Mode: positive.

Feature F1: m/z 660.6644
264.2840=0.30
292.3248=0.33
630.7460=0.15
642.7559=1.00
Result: Composition C44H86NO2+; not identified further. A better scan would help confirm this. Much of the strong signal is not assigned to this ion. Retention 4033 s.

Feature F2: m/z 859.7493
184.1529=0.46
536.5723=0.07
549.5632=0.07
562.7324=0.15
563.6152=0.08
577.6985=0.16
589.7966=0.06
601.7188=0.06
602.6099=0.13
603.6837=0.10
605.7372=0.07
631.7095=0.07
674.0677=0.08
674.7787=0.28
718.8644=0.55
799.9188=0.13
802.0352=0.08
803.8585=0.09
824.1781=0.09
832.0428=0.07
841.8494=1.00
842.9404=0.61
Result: Best ion formula, uncertain: C53H99N2O6+. This ion alone may not settle the call. Much of the strong signal is not assigned to this ion. Retention 4137 s.

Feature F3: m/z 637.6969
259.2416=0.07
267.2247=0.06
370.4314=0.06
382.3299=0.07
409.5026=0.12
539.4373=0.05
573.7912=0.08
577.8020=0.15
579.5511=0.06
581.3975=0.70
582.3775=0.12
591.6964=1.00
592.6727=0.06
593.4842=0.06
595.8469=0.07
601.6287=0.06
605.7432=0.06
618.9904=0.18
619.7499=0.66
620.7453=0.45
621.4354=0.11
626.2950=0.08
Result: Likely inorganic or metal-containing ion. A better scan would help confirm this. Retention 4133 s.

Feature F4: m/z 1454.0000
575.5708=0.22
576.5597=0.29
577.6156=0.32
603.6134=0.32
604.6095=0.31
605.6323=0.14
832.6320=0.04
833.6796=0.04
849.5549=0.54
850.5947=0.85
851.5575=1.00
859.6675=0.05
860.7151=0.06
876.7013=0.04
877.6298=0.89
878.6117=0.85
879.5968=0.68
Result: Best ion formula, uncertain: C79H146NaO17P2+. What was isolated is the M+2 isotope of that ion. Retention 4045 s.

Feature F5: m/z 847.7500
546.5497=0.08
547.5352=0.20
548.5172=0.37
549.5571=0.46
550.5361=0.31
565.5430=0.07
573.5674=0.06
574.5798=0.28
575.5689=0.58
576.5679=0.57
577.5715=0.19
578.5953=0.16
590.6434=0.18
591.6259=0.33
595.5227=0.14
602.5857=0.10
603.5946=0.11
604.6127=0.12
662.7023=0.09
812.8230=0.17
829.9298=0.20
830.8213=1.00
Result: Best ion formula, uncertain: C52H99N2O6+. This ion alone may not settle the call. Retention 4148 s.

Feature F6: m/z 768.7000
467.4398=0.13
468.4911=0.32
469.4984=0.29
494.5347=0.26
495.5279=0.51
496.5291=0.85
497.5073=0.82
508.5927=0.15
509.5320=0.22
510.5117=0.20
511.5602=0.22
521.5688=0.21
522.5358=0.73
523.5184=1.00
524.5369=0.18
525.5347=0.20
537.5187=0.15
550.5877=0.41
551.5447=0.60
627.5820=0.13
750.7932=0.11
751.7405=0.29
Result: Best ion formula, uncertain: C47H92NO6+. What was isolated is the M+2 isotope of that ion. Retention 4116 s.

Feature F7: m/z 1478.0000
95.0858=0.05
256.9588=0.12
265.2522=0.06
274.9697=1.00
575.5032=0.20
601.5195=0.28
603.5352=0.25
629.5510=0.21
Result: A weak lead: CL 72:5, C81H148O17P2, [M+Na]+. Retention 4031 s.
Peak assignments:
- 95.0858: C7H11+
- 256.9588: C3H8NaO8P2+
- 265.2522: C18H33O+
- 274.9697: C3H10NaO9P2+

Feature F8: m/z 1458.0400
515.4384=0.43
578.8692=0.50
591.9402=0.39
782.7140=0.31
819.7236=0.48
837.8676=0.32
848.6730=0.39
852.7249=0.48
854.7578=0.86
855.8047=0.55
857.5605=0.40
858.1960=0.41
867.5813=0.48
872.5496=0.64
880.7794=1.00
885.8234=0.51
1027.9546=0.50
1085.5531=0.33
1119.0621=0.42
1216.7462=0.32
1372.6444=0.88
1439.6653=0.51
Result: Best ion formula, uncertain: C81H151O17P2+. This ion alone may not settle the call. Much of the strong signal is not assigned to this ion. Retention 4077 s.

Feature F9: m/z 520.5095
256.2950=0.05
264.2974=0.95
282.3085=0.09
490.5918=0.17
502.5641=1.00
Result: Composition C34H66NO2+; not identified further. A better scan would help confirm this. Much of the strong signal is not assigned to this ion. Retention 4104 s.

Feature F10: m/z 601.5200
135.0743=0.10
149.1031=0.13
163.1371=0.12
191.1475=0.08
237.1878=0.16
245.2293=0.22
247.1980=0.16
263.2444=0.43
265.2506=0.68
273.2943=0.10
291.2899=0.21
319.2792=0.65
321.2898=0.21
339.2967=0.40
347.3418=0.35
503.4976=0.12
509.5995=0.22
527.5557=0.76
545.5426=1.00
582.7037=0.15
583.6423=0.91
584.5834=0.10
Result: Best ion formula, uncertain: C39H69O4+. Retention 4034 s.

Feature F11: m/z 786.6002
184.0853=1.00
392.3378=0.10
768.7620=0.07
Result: Best ion formula, uncertain: C44H85NO8P+. Retention 4058 s.
Peak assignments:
- 392.3378: C21H46NO5+

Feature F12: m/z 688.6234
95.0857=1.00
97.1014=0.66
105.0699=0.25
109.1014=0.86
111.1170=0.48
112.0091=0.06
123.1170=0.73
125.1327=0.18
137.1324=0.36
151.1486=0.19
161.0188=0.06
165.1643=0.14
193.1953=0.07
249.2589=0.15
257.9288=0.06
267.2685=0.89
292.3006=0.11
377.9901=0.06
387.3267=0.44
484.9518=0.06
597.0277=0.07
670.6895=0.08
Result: Best ion formula, uncertain: C44H82NO4+. Retention 4143 s.
Peak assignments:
- 95.0857: C7H11+
- 97.1014: C7H13+
- 105.0699: C8H9+
- 109.1014: C8H13+
- 111.1170: C8H15+
- 123.1170: C9H15+
- 125.1327: C9H17+
- 137.1324: C10H17+
- 151.1486: C11H19+
- 165.1643: C12H21+
- 193.1953: C14H25+
- 249.2589: C18H33+
- 267.2685: C18H35O+
- 292.3006: C20H38N+
- 387.3267: C26H43O2+

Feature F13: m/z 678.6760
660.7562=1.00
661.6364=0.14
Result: Best ion formula, uncertain: C44H88NO3+. A better scan would help confirm this. Much of the strong signal is not assigned to this ion. Retention 4037 s.

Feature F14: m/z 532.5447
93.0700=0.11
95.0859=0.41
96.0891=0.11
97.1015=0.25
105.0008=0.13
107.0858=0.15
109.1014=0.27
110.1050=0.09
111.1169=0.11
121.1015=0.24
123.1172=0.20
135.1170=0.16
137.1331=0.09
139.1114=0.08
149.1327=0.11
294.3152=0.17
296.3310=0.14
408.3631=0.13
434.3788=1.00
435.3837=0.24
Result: Best ion formula, uncertain: C36H70NO+. Retention 4067 s.
Ranked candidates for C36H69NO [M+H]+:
- N-[(E)-octadec-9-enyl]octadec-9-enamide, CCCCCCCCC=CCCCCCCCCNC(=O)CCCCCCCC=CCCCCCCCC (11%)
- other (89%)
Peak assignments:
- 93.0700: C7H9+
- 95.0859: C7H11+
- 97.1015: C7H13+
- 107.0858: C8H11+
- 109.1014: C8H13+
- 111.1169: C8H15+
- 121.1015: C9H13+
- 123.1172: C9H15+
- 135.1170: C10H15+
- 137.1331: C10H17+
- 139.1114: C9H15O+
- 149.1327: C11H17+
- 294.3152: C20H40N+
- 296.3310: C20H42N+

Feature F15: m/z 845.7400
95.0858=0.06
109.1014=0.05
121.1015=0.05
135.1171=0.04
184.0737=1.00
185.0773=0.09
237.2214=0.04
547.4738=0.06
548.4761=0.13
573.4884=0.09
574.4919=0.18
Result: By mass alone: 121.1015 C9H13+, 95.0858 C7H11+. Retention 4135 s.

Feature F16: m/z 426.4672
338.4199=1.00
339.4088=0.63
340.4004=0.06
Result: Best ion formula, uncertain: C28H60NO+. Much of the strong signal is not assigned to this ion. Retention 4088 s.

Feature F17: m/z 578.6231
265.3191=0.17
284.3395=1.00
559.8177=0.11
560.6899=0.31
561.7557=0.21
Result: Best ion formula, uncertain: C39H80NO+. A better scan would help confirm this. Retention 4063 s.

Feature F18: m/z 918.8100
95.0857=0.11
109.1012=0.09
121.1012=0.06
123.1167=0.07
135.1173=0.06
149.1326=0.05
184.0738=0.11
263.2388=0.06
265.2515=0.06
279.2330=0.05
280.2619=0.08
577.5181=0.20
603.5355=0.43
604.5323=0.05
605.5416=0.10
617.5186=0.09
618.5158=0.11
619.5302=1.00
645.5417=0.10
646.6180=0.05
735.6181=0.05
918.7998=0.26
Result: Best ion formula, uncertain: C57H108NO7+. Retention 4101 s.
Peak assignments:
- 95.0857: C7H11+
- 109.1012: C8H13+
- 121.1012: C9H13+
- 123.1167: C9H15+
- 135.1173: C10H15+
- 149.1326: C11H17+
- 184.0738: C9H12O4+•
- 263.2388: C18H31O+
- 279.2330: C18H31O2+
- 577.5181: C37H69O4+
- 603.5355: C39H71O4+
- 604.5323: C38H70NO4+
- 619.5302: C39H71O5+
- 646.6180: C42H80NO3+
- 735.6181: C45H83O7+

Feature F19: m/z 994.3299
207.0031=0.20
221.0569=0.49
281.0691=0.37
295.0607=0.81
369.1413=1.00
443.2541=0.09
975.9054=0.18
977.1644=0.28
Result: Likely siloxane background ion. A better scan would help confirm this. Retention 4092 s.

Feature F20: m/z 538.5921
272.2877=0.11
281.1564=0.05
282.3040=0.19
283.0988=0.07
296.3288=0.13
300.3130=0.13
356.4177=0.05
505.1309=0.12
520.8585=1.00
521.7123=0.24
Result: Best ion formula, uncertain: C36H76NO+. Retention 4053 s.

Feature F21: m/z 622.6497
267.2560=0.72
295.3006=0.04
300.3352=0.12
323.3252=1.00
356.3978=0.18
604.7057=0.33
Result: Best ion formula, uncertain: C41H84NO2+. A better scan would help confirm this. Much of the strong signal is not assigned to this ion. Retention 4093 s.

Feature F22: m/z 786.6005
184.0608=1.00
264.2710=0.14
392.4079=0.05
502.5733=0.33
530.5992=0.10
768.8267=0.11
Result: Best ion formula, uncertain: C44H85NO8P+. Class: Glycerophospholipids. Retention 4122 s.
Peak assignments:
- 184.0608: C8H10NO4+

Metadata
Species: Homo sapiens
MS platform: LTQ Orbitrap Velos
Run details: time: 48 h; extract: MPLEx chloroform/methanol, lipid phase; method: lipidomics, positive mode, LC-MS/MS, LTQ Orbitrap Velos; treatment: icMERS-CoV infection; material: primary human airway epithelial cells
Data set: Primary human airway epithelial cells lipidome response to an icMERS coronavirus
